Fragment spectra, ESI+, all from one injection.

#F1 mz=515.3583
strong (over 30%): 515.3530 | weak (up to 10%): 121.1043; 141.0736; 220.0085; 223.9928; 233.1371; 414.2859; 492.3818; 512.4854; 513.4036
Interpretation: Ion formula probably C28H51O8+. A better scan would help confirm this. Eluted at 10.0 min.

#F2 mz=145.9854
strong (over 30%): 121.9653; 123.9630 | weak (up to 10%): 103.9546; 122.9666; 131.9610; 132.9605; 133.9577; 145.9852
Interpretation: Reads as inorganic or metal-containing ion. Eluted at 10.3 min.

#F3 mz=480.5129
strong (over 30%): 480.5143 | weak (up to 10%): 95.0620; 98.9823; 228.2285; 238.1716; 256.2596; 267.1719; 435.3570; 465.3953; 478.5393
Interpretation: Ion formula probably C32H66NO+. A better scan would help confirm this. Eluted at 9.4 min.

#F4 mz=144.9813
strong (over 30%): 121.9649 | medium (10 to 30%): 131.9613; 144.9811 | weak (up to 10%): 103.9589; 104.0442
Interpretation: Reads as inorganic or metal-containing ion. Eluted at 9.8 min.

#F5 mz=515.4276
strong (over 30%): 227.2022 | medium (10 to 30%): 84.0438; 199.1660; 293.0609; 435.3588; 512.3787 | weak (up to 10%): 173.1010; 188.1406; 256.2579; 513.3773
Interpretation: Ion formula probably C30H59O6+. A better scan would help confirm this. Eluted at 9.3 min.

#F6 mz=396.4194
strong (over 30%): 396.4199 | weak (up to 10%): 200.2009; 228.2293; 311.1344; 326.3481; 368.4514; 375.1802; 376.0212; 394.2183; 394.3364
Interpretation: Ion formula probably C26H54NO+. Eluted at 9.4 min.

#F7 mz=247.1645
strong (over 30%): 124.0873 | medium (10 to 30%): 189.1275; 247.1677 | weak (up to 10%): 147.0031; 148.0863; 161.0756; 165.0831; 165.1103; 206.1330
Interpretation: Ion formula probably C11H23N2O4+. A better scan would help confirm this. Eluted at 9.9 min.

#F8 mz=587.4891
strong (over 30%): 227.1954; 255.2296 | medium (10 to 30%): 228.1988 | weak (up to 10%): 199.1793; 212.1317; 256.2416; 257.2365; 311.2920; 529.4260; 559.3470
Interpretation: Ion formula probably C34H67O7+. A better scan would help confirm this. Eluted at 9.6 min.

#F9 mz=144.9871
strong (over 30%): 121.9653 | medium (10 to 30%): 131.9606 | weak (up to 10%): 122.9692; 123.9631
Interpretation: Reads as inorganic or metal-containing ion. Eluted at 10.5 min.

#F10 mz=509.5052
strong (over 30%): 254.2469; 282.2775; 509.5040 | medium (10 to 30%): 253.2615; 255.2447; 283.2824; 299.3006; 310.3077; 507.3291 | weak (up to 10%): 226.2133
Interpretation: Ion formula probably C32H65N2O2+. A better scan would help confirm this. Eluted at 9.7 min.
Candidates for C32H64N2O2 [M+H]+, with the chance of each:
  N-[2-(tetradecanoylamino)ethyl]hexadecanamide, CCCCCCCCCCCCCCCC(=O)NCCNC(=O)CCCCCCCCCCCCC: 9%
  N-[4-(tetradecanoylamino)butyl]tetradecanamide, CCCCCCCCCCCCCC(=O)NCCCCNC(=O)CCCCCCCCCCCCC: 3%
  something else: 88%

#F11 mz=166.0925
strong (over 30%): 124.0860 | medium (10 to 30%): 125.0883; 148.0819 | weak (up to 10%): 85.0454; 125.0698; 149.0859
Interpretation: Precursor loses H2O to 148.0819. Formula: undetermined. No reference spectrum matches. Eluted at 9.3 min.

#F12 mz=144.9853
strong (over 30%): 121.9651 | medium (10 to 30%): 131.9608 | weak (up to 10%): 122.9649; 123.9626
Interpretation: Ion formula probably C5H2N2NaS+. Much of the strong signal is not assigned to this ion. Eluted at 10.3 min.

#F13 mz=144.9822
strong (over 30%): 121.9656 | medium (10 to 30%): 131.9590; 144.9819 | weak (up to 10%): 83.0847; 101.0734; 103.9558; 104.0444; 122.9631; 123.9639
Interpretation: Reads as inorganic or metal-containing ion. Eluted at 9.3 min.

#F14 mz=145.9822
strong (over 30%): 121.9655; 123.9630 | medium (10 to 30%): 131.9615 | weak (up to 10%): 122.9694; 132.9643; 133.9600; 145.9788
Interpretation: Reads as inorganic or metal-containing ion. Eluted at 10.5 min.

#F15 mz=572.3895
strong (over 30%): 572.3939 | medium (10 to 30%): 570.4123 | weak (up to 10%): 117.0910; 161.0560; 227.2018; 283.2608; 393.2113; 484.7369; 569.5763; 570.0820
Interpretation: Small ions: 117.0910 C6H13O2+. Formula: undetermined. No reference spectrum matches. Eluted at 9.5 min.

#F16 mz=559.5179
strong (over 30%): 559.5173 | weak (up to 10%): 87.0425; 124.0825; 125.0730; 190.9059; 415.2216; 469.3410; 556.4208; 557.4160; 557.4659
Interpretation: Ion formula probably C34H68N2NaO2+. Another ion of the same compound would help confirm this. Eluted at 10.4 min.

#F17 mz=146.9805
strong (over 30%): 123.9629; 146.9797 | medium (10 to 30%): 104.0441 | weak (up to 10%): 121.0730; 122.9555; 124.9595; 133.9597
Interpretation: Reads as inorganic or metal-containing ion. Eluted at 9.3 min.

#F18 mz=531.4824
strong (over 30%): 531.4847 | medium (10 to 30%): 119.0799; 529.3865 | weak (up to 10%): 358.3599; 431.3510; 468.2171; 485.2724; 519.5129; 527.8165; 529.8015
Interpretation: Ion formula probably C32H64N2NaO2+. Another ion of the same compound would help confirm this. Eluted at 9.7 min.

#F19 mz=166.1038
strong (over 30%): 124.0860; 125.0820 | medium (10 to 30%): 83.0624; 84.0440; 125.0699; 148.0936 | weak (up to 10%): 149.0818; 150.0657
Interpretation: Precursor loses H2O to 148.0936. Formula: undetermined. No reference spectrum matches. Eluted at 10.1 min.

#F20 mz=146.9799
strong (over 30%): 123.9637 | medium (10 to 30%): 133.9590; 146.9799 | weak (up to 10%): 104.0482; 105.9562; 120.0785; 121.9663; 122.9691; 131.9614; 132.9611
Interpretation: Reads as inorganic or metal-containing ion. Eluted at 10.0 min.

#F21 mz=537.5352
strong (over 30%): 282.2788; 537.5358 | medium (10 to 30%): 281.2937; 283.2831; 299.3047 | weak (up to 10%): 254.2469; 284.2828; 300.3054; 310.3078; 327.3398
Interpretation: Fragments: 282.2788 C18H36NO+, 281.2937 C18H37N2+. [M+H]+ of C34H68N2O2; a weak lead is N-[2-(hexadecanoylamino)ethyl]hexadecanamide, CCCCCCCCCCCCCCCC(=O)NCCNC(=O)CCCCCCCCCCCCCCC or something close to it. Class: Fatty Acyls. Eluted at 10.5 min.
Candidates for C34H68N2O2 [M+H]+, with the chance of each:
  N-[2-(hexadecanoylamino)ethyl]hexadecanamide, CCCCCCCCCCCCCCCC(=O)NCCNC(=O)CCCCCCCCCCCCCCC: 68%
  something else: 32%

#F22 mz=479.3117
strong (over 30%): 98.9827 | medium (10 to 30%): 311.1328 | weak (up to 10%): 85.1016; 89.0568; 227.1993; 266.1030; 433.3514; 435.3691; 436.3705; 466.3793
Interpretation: Ion formula probably C24H48O7P+. A better scan would help confirm this. Eluted at 9.6 min.

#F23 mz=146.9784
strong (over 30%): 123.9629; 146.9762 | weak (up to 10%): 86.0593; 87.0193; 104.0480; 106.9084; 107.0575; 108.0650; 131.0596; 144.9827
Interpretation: Formula: undetermined. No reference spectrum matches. Eluted at 9.4 min.

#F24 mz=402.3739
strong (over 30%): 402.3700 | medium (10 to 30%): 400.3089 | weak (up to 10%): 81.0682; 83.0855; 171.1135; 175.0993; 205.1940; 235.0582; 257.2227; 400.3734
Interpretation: Ion formula probably C27H48NO+. A better scan would help confirm this. Eluted at 9.4 min.

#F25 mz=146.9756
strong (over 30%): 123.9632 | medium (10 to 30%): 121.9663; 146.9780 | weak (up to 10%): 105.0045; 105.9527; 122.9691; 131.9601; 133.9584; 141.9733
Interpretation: Reads as inorganic or metal-containing ion. Eluted at 10.3 min.

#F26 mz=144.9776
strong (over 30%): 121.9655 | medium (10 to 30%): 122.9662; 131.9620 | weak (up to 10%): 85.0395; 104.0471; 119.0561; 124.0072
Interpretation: Reads as inorganic or metal-containing ion. Eluted at 9.3 min.

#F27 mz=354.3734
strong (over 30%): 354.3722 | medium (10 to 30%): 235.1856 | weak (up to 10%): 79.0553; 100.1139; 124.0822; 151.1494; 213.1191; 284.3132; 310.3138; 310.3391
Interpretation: Ion formula probably C23H48NO+. A better scan would help confirm this. Eluted at 9.5 min.

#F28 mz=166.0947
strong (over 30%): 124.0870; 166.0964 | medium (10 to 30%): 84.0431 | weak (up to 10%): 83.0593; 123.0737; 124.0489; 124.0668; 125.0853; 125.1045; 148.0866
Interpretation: Ion formula probably C10H13O2+. What was isolated is the M+1 isotope of that ion. Eluted at 9.3 min.

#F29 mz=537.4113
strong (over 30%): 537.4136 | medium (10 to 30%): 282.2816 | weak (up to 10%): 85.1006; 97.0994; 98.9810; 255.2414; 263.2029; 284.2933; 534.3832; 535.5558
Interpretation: Ion formula probably C30H58NaO6+. Another ion of the same compound would help confirm this. Eluted at 9.3 min.

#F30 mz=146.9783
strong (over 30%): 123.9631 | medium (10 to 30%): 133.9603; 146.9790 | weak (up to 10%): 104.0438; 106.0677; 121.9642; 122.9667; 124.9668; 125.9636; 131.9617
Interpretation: Reads as inorganic or metal-containing ion. Eluted at 10.1 min.

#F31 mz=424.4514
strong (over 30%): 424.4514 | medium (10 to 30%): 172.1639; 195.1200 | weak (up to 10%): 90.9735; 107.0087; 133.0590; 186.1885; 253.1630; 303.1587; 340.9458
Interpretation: Ion formula probably C28H58NO+. A better scan would help confirm this. Eluted at 10.0 min.

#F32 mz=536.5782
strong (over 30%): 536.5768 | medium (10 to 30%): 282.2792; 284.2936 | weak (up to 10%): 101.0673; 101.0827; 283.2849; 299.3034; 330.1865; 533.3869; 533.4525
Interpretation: Ion formula probably C36H74NO+. A better scan would help confirm this. Eluted at 9.3 min.

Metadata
Organism or sample type: Homo sapiens
Mass spectrometer: maXis
Study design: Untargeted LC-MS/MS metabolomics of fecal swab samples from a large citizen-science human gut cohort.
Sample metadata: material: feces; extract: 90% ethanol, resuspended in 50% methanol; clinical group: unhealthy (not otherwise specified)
Project: AmericanGut3K dataset
Accession: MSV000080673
